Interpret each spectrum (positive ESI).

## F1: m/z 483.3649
# dominant, 25-100%
483.3662 [C28H51O6+ precursor] / 189.1111 [C9H17O4+] / 125.0954 [C8H13O+] / 97.1006 [C7H13+] / 95.0850 [C7H11+] / 89.0592 / 85.1007 [C6H13+] / 83.0850 [C6H11+] / 71.0851 [C5H11+] / 57.0699 [C4H9+]
# intermediate, 5-25%
466.3790 / 283.1736 / 239.2356 [C16H31O+] / 227.1264 [C12H19O4+] / 171.1006 [C9H15O3+] / 153.0903 [C9H13O2+] / 135.0795 [C9H11O+] / 133.0852 / 123.1161 [C9H15+] / 109.1006 [C8H13+] / 107.0849 [C8H11+] / 81.0694 [C6H9+] / 79.0538 [C6H7+] / 69.0696 [C5H9+] / 67.0540 [C5H7+] / 55.0542 [C4H7+]
# minor, 0-5%
284.1772 / 134.0886
-> Best ion formula, uncertain: C28H51O6+. This ion alone may not settle the call. Estimated probability 0.84. RT = 10.8 min

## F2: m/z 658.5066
# dominant, 25-100%
133.0852 [C6H13O3+] / 89.0592 [C4H9O2+] / 71.0852 [C5H11+] / 57.0699 [C4H9+]
# intermediate, 5-25%
641.4797 [C33H69O11+ (loss of NH3)] / 459.2760 / 221.1373 [C10H21O5+] / 177.1112 [C8H17O4+] / 117.0903 [C6H13O2+] / 113.1318 [C8H17+] / 99.1162 [C7H15+] / 87.0435 [C4H7O2+] / 85.1007 [C6H13+] / 73.0643 [C4H9O+]
# minor, 0-5%
315.2881 / 271.2614 / 183.2099 / 131.0697 / 127.1474 / 111.1164 / 97.1006 / 83.0850 / 69.0696
-> Tentatively C13-Alcohol-10-ethoxylate, CCCCCCCCCCCCCOCCOCCOCCOCCOCCOCCOCCOCCOCCOCCO or a related isomer (C33H68O11, [M+NH4]+). Estimated probability 0.53. RT = 10.7 min.
Chance of each structure for C33H68O11 [M+NH4]+: 0.38 C13-Alcohol-10-ethoxylate, CCCCCCCCCCCCCOCCOCCOCCOCCOCCOCCOCCOCCOCCOCCO | 0.04 CC(C)CCCCCCCCCCOCCOCCOCCOCCOCCOCCOCCOCCOCCOCCO | 0.58 other

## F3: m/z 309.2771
# dominant, 25-100%
277.2147 / 259.2042 / 231.2094 [C17H27+ (loss of C3H10O2)] / 161.1314 [C12H17+] / 151.1109 [C10H15O+] / 147.1160 [C11H15+] / 135.1160 [C10H15+] / 133.1004 [C10H13+] / 127.1110 [C8H15O+] / 123.1160 [C9H15+] / 121.1004 [C9H13+] / 111.1161 [C8H15+] / 109.1006 [C8H13+] / 107.0849 [C8H11+] / 97.1006 [C7H13+] / 95.0849 [C7H11+] / 93.0694 [C7H9+] / 83.0850 [C6H11+] / 81.0694 [C6H9+] / 71.0851 [C5H11+] / 69.0695 [C5H9+] / 67.0540 [C5H7+] / 57.0699 [C4H9+]
# intermediate, 5-25%
179.1424 [C12H19O+] / 165.1265 [C11H17O+] / 149.1319 [C11H17+] / 119.0848 [C9H11+] / 99.0798 [C6H11O+]
-> Composition C20H37O2+; not identified further. Estimated probability 1.00. RT = 10.9 min

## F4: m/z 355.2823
# dominant, 25-100%
355.2802 [C21H39O4+ precursor] / 305.2459 [C20H33O2+ (loss of CH6O2)]
# intermediate, 5-25%
337.2724 [C21H37O3+ (loss of H2O)] / 323.2557 [C20H35O3+ (loss of CH4O)] / 287.2356 [C20H31O+ (loss of CH8O3)] / 277.2514 [C19H33O+ (loss of C2H6O3)] / 245.2252 [C18H29+] / 177.1629 [C13H21+] / 163.1473 [C12H19+] / 161.1316 [C12H17+] / 149.1318 [C11H17+] / 147.1161 [C11H15+] / 135.1161 [C10H15+] / 133.1005 [C10H13+] / 123.1162 [C9H15+] / 121.1005 [C9H13+] / 119.0849 [C9H11+] / 109.1007 [C8H13+] / 107.0850 [C8H11+] / 97.1007 [C7H13+] / 95.0850 [C7H11+] / 93.0695 [C7H9+] / 83.0851 [C6H11+] / 81.0695 [C6H9+] / 69.0696 [C5H9+] / 67.0540 [C5H7+] / 57.0699 [C4H9+] / 55.0543 [C4H7+]
-> C21H39O4+; most likely C21H38O4 as [M+H]+. No structure assigned. Estimated probability 0.91. RT = 10.7 min

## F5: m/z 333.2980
# dominant, 25-100%
151.0957 [C6H15O4+] / 89.0592
# intermediate, 5-25%
133.0852 / 107.0697 [C4H11O3+] / 71.0852 [C5H11+] / 57.0699 [C4H9+]
# minor, 0-5%
95.0850 / 85.1006 [C6H13+] / 81.0695
-> Tentatively 2-[2-(2-tridecoxyethoxy)ethoxy]ethanol, CCCCCCCCCCCCCOCCOCCOCCO or a related isomer (C19H40O4, [M+H]+). Class: Organooxygen compounds. Estimated probability 0.69. RT = 10.9 min.
Chance of each structure for C19H40O4 [M+H]+: 0.69 2-[2-(2-tridecoxyethoxy)ethoxy]ethanol, CCCCCCCCCCCCCOCCOCCOCCO | 0.31 other

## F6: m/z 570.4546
# dominant, 25-100%
133.0853 [C6H13O3+] / 89.0592 [C4H9O2+] / 85.1007 [C6H13+] / 71.0852 [C5H11+] / 57.0699 [C4H9+]
# intermediate, 5-25%
553.4283 [C29H61O9+ (loss of NH3)] / 371.2258 [C16H35O9+] / 221.1373 [C10H21O5+] / 177.1112 [C8H17O4+] / 117.0904 [C6H13O2+] / 113.1318 [C8H17+] / 99.1164 [C7H15+] / 87.0436 [C4H7O2+] / 69.0696 [C5H9+]
# minor, 0-5%
570.4580 [C29H64NO9+ precursor] / 327.1998 / 315.2882 / 283.1743 / 271.2609 / 183.2100 / 127.1475 / 111.1160 [C8H15+] / 109.1006 / 97.1005 / 95.0851 / 83.0851 / 81.0697 / 73.0643 [C4H9O+]
-> Tentatively CCCCCCCCCCCCCOCCOCCOCCOCCOCCOCCOCCOCCO or a related isomer (C29H60O9, [M+NH4]+). Estimated probability 0.52. RT = 10.7 min.
Chance of each structure for C29H60O9 [M+NH4]+: 0.41 CCCCCCCCCCCCCOCCOCCOCCOCCOCCOCCOCCOCCO | 0.10 CC(C)CCCCCCCCCCOCCOCCOCCOCCOCCOCCOCCOCCO | 0.49 other

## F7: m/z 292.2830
# dominant, 25-100%
107.0697 [C4H11O3+] / 89.0592 / 71.0852 [C5H11+] / 57.0699 [C4H9+]
# intermediate, 5-25%
275.2568 [C16H35O3+ (loss of NH3)] / 251.0453 / 85.1007 [C6H13+]
# minor, 0-5%
218.1975 / 99.1163 / 95.0850 / 81.0695 [C6H9+] / 67.0538
-> [M+NH4]+ of C16H34O3; probably 2-(2-dodecoxyethoxy)ethanol, CCCCCCCCCCCCOCCOCCO or a near isomer. Estimated probability 0.74. RT = 10.7 min.
Chance of each structure for C16H34O3 [M+NH4]+: 0.74 2-(2-dodecoxyethoxy)ethanol, CCCCCCCCCCCCOCCOCCO | 0.03 2-[2-(10-methylundecoxy)ethoxy]ethanol, CC(C)CCCCCCCCCOCCOCCO | 0.23 other

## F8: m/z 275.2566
# dominant, 25-100%
107.0697 [C4H11O3+] / 89.0592 / 85.1007 [C6H13+] / 71.0851 [C5H11+] / 57.0699 [C4H9+]
# minor, 0-5%
257.1885 / 131.0850 / 99.1163 / 95.0850 [C7H11+] / 81.0695
-> [M+H]+ of C16H34O3; probably 2-(2-dodecoxyethoxy)ethanol, CCCCCCCCCCCCOCCOCCO or a near isomer. Class: Organooxygen compounds. Estimated probability 0.76. RT = 10.7 min.
Chance of each structure for C16H34O3 [M+H]+: 0.76 2-(2-dodecoxyethoxy)ethanol, CCCCCCCCCCCCOCCOCCO | 0.24 other

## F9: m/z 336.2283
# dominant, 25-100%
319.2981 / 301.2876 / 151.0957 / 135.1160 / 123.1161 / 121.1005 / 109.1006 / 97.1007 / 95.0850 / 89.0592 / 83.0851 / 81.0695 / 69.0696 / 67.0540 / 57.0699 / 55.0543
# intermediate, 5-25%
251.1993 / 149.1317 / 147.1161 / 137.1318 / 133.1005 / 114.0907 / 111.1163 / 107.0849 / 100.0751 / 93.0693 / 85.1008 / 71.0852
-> Fragments with one fitting formula: 149.1317 C11H17+, 147.1161 C11H15+, 137.1318 C10H17+, 135.1160 C10H15+, 133.1005 C10H13+, 123.1161 C9H15+, 121.1005 C9H13+, 114.0907 C6H12NO+, 111.1163 C8H15+, 109.1006 C8H13+, 107.0849 C8H11+, 100.0751 C5H10NO+, 97.1007 C7H13+, 95.0850 C7H11+, 93.0693 C7H9+, 89.0592 C4H9O2+, 85.1008 C6H13+, 83.0851 C6H11+, 81.0695 C6H9+, 71.0852 C5H11+, 69.0696 C5H9+, 67.0540 C5H7+, 57.0699 C4H9+, 55.0543 C4H7+. RT = 10.7 min

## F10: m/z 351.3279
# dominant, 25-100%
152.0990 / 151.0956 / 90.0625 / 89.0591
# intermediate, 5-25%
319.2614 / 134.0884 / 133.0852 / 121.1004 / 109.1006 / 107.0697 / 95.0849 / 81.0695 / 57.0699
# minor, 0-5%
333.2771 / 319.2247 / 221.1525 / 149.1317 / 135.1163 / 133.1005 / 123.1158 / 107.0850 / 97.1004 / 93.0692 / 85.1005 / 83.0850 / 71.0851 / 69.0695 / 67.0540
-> Tentatively 2-[2-(2-tridecoxyethoxy)ethoxy]ethanol, CCCCCCCCCCCCCOCCOCCOCCO or a related isomer (C19H40O4, [M+NH4]+). The selected precursor is its M+1 isotope peak. Estimated probability 0.51. RT = 10.9 min

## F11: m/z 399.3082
# dominant, 25-100%
399.3065 [C23H43O5+ precursor] / 339.2874 [C21H39O3+ (loss of C2H4O2)] / 265.2512 [C18H33O+] / 117.0538 [C5H9O3+] / 109.1006 [C8H13+] / 97.1007 [C7H13+] / 95.0849 [C7H11+] / 83.0850 [C6H11+] / 81.0694 [C6H9+] / 69.0695 [C5H9+]
# intermediate, 5-25%
349.2715 [C22H37O3+ (loss of CH6O2)] / 331.2607 [C22H35O2+ (loss of CH8O3)] / 265.2161 / 247.2405 [C18H31+] / 149.1319 [C11H17+] / 135.1161 [C10H15+] / 123.1162 [C9H15+] / 121.1004 [C9H13+] / 111.1161 [C8H15+] / 111.0799 [C7H11O+] / 107.0850 [C8H11+] / 93.0692 [C7H9+] / 85.1007 [C6H13+] / 71.0851 [C5H11+] / 67.0540 [C5H7+] / 57.0699 [C4H9+] / 57.0335 [C3H5O+] / 55.0543 [C4H7+]
-> Best ion formula, uncertain: C23H43O5+. RT = 10.7 min

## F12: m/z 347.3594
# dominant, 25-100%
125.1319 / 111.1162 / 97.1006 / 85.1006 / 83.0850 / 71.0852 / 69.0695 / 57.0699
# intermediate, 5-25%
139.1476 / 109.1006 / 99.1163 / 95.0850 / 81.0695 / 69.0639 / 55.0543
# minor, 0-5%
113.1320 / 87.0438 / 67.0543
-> Fragments with one fitting formula: 139.1476 C10H19+, 125.1319 C9H17+, 111.1162 C8H15+, 109.1006 C8H13+, 99.1163 C7H15+, 97.1006 C7H13+, 95.0850 C7H11+, 85.1006 C6H13+, 83.0850 C6H11+, 81.0695 C6H9+, 71.0852 C5H11+, 69.0695 C5H9+, 57.0699 C4H9+, 55.0543 C4H7+. RT = 10.9 min

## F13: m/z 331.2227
# dominant, 25-100%
331.2231 [C19H32NaO3+ precursor]
# intermediate, 5-25%
109.1006 [C8H13+] / 95.0850 [C7H11+] / 81.0695 [C6H9+] / 71.8858 / 71.0851 [C5H11+] / 57.0699 [C4H9+]
# minor, 0-5%
313.2756 / 313.2148 / 299.1998 / 271.2047 [C19H27O+ (loss of H5NaO2)] / 239.2351 [C16H31O+ (loss of C3HNaO2)] / 161.1319 [C12H17+] / 157.1220 [C9H17O2+] / 133.1008 [C10H13+] / 123.1161 [C9H15+] / 121.1006 [C9H13+] / 119.0852 [C9H11+] / 115.0748 [C6H11O2+] / 107.0850 [C8H11+] / 97.1009 [C7H13+] / 93.0694 [C7H9+] / 85.1006 [C6H13+] / 83.0849 [C6H11+] / 71.8903 / 69.0696 [C5H9+] / 67.0540 [C5H7+] / 55.0543 [C4H7+]
-> Tentatively the lipid FA 18:3;O methyl ester (C19H32O3, [M+Na]+). This ion alone may not settle the call. Estimated probability 0.60. RT = 10.7 min

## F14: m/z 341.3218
# dominant, 25-100%
125.1319 [C9H17+] / 111.1163 [C8H15+] / 97.1007 [C7H13+] / 85.1007 [C6H13+] / 83.0851 [C6H11+] / 71.0852 [C5H11+] / 69.0696 [C5H9+] / 57.0699 [C4H9+]
# intermediate, 5-25%
341.3224 [C22H45S+ precursor] / 327.2515 / 309.2391 / 291.2307 / 277.2156 / 135.1163 / 133.1005 / 123.1164 [C9H15+] / 121.1005 / 109.1005 [C8H13+] / 95.0849 [C7H11+] / 93.0693 / 81.0696 [C6H9+] / 67.0540 [C5H7+] / 63.0262 [C2H7S+] / 55.0543 [C4H7+]
# minor, 0-5%
149.1320 / 125.0956 / 107.0850 / 99.1162 [C7H15+]
-> Best ion formula, uncertain: C22H45S+. Estimated probability 0.63. RT = 10.9 min.
Chance of each structure: 0.11 1-ethylsulfanyl-3,7,11,15-tetramethylhexadec-2-ene, CCSCC=C(C)CCCC(C)CCCC(C)CCCC(C)C as [M+H]+ | 0.07 CC(=CC[S+](C)C)CCCC(C)CCCC(C)CCCC(C)C as [M]+ | 0.82 other

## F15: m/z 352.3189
# dominant, 25-100%
352.3193 [C22H42NO2+ precursor] / 335.2924 [C22H39O2+ (loss of NH3)] / 123.1161 [C9H15+] / 109.1006 [C8H13+] / 95.0850 [C7H11+] / 81.0694 [C6H9+] / 67.0540 [C5H7+] / 57.0699 [C4H9+]
# intermediate, 5-25%
317.2822 [C22H37O+ (loss of H2O + NH3)] / 195.1732 [C13H23O+] / 161.1314 [C12H17+] / 151.1472 [C11H19+] / 149.1316 [C11H17+] / 141.1266 [C9H17O+] / 137.1317 [C10H17+] / 135.1160 [C10H15+] / 133.1005 [C10H13+] / 127.1110 [C8H15O+] / 121.1005 [C9H13+] / 119.0848 [C9H11+] / 111.1162 [C8H15+] / 107.0849 [C8H11+] / 97.1006 [C7H13+] / 93.0694 [C7H9+] / 83.0850 [C6H11+] / 71.0851 [C5H11+] / 69.0696 [C5H9+] / 55.0543 [C4H7+]
-> Tentatively the lipid FA 22:3 (C22H38O2, [M+NH4]+). Estimated probability 0.51. RT = 10.8 min

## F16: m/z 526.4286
# dominant, 25-100%
177.1113 / 133.0852 / 89.0592 / 85.1007 [C6H13+] / 71.0852 [C5H11+] / 57.0699 [C4H9+]
# intermediate, 5-25%
509.4019 [C27H57O8+ (loss of NH3)] / 327.1997 [C14H31O8+] / 113.1317 [C8H17+] / 99.1163 [C7H15+] / 69.0696 [C5H9+]
# minor, 0-5%
526.4295 [C27H60NO8+ precursor] / 315.2875 / 283.1740 / 271.2614 / 239.1470 / 221.1360 / 183.2096 [C13H27+] / 127.1477 / 117.0906 / 111.1164 [C8H15+] / 109.1007 / 107.0850 / 97.1006 / 95.0851 / 87.0436 [C4H7O2+] / 83.0848 [C6H11+] / 73.0644
-> Tentatively CCCCCCCCCCCCCOCCOCCOCCOCCOCCOCCOCCO or a related isomer (C27H56O8, [M+NH4]+). Estimated probability 0.68. RT = 10.7 min.
Chance of each structure for C27H56O8 [M+NH4]+: 0.68 CCCCCCCCCCCCCOCCOCCOCCOCCOCCOCCOCCO | 0.04 CC(C)CCCCCCCCCCOCCOCCOCCOCCOCCOCCOCCO | 0.28 other

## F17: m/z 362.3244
# dominant, 25-100%
344.2570 / 327.2881 [C20H39O3+ (loss of H2O + NH3)] / 295.2627 / 263.2355 [C18H31O+ (loss of C2H13NO3)] / 245.2250 [C18H29+] / 137.0952 [C9H13O+] / 111.1162 [C8H15+] / 109.1007 [C8H13+] / 97.1006 [C7H13+] / 95.0850 [C7H11+] / 83.0850 [C6H11+] / 81.0694 [C6H9+] / 69.0695 [C5H9+] / 57.0698 [C4H9+]
# intermediate, 5-25%
316.2623 / 161.1315 [C12H17+] / 149.1317 [C11H17+] / 147.1161 [C11H15+] / 137.1322 [C10H17+] / 135.1158 [C10H15+] / 133.1008 [C10H13+] / 123.1161 [C9H15+] / 121.1006 [C9H13+] / 119.0848 [C9H11+] / 107.0849 [C8H11+] / 105.0695 [C8H9+] / 71.0853 [C5H11+] / 67.0541 [C5H7+]
-> C20H44NO4+; most likely C20H40O4 as [M+NH4]+. No structure assigned. Estimated probability 0.99. RT = 10.9 min

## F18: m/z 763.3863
# dominant, 25-100%
537.3734 [C29H54NaO7+]
# intermediate, 5-25%
763.3865 [C35H64NaO14S+ precursor] / 313.2722 [C19H37O3+] / 299.1450 / 225.1123
# minor, 0-5%
525.1595 / 353.2647 / 281.1350
-> Tentatively the lipid SQDG 26:1;O2 (C35H64O14S, [M+Na]+). Estimated probability 0.51. RT = 10.8 min

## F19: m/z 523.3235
# dominant, 25-100%
473.2881 [C28H41O6+ (loss of CH6O2)] / 455.2761 [C28H39O5+ (loss of CH8O3)] / 437.2667 [C28H37O4+ (loss of CH10O4)] / 109.1005 [C8H13+]
# intermediate, 5-25%
427.2809 [C27H39O4+ (loss of C2H8O4)] / 423.2491 / 419.2563 [C28H35O3+] / 383.2192 / 365.2091 / 327.1920 / 317.1732 [C19H25O4+] / 299.1968 / 245.1524 [C16H21O2+] / 184.0724 [C9H12O4+•] / 155.0693 [C8H11O3+] / 149.0956 [C10H13O+] / 127.0751 [C7H11O2+] / 121.1003 [C9H13+] / 119.0850 [C9H11+] / 107.0847 [C8H11+] / 104.1062 / 95.0848 [C7H11+] / 85.0643 [C5H9O+] / 83.0848 [C6H11+] / 83.0485 [C5H7O+] / 81.0694 [C6H9+] / 69.0696 [C5H9+] / 67.0540 [C5H7+]
-> C29H47O8+; most likely C29H46O8 as [M+H]+. No structure assigned. Estimated probability 0.86. RT = 10.9 min

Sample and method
Source given for the study: environmental samples
Material: algae extract 45% in marine DOM
Extract: PPL solid-phase extraction
Method: laboratory 30
Data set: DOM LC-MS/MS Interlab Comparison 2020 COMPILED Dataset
Tags: Dissolved Organic Matter, interlab comparison
Repository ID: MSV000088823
